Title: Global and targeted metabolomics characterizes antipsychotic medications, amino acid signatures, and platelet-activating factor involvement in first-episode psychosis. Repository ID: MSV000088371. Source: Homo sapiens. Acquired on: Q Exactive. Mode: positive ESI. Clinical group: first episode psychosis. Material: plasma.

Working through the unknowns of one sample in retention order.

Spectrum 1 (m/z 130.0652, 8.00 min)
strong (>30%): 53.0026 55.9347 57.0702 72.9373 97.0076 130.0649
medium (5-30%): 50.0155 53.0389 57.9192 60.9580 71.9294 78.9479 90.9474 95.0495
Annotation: Ion formula C9H8N+; adduct and structure open. May be an in-source fragment.

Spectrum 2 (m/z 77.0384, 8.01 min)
strong (>30%): 50.0155 [C4H2+•] 51.0234 [C4H3+ (C2H2 lost)]
medium (5-30%): 53.0389 55.9347 72.9372 77.0386 [C6H5+ (precursor)]
weak (<5%): 50.7128 53.0027 54.4667 56.0678 68.3127
Annotation: Tentative composition C6H5+. Estimated probability 0.67.
Structure candidates for C6H6O [M+H-H2O]+, most likely first: Phenol, Oc1ccccc1 (0.40); other (0.60)

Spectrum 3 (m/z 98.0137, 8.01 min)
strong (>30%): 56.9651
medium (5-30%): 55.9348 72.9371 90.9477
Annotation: Reads as inorganic or metal-containing ion. Estimated probability 0.80.

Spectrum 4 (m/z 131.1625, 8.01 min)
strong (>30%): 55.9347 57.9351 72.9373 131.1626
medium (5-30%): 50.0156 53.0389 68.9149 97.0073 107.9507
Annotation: Tentative composition C8H20N+. What was isolated is the M+1 isotope of that ion.

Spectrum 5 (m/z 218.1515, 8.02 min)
strong (>30%): 50.0156 [C4H2+•] 51.0234 [C4H3+ (C8H18NNaO lost)] 53.0390 [C4H5+ (C8H16NNaO lost)] 95.0492 [C6H7O+ (C6H14NNa lost)] 96.0525 218.1516 [C12H21NNaO+ (precursor)]
medium (5-30%): 51.0189 52.0267 54.0423 56.9652 105.0448 141.0007 142.9960 161.0266
Annotation: Tentative composition C12H21NNaO+. This ion alone may not settle the call. Estimated probability 0.83.

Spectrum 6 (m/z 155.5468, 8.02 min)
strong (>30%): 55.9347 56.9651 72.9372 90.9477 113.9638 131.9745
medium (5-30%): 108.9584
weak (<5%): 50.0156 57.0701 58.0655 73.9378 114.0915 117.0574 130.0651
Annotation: Reads as inorganic or metal-containing ion. Estimated probability 0.80.

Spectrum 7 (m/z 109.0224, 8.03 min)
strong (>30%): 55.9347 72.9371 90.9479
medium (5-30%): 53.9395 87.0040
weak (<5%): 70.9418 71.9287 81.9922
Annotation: Reads as inorganic or metal-containing ion. Estimated probability 0.80.

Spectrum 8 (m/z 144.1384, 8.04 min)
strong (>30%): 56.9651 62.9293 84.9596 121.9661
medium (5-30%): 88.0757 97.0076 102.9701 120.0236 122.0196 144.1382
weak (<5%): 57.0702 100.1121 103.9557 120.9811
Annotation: Likely formula C8H17NO ([M+H]+, ion C8H18NO+). Some main peaks are unassigned, so the spectrum may be mixed.
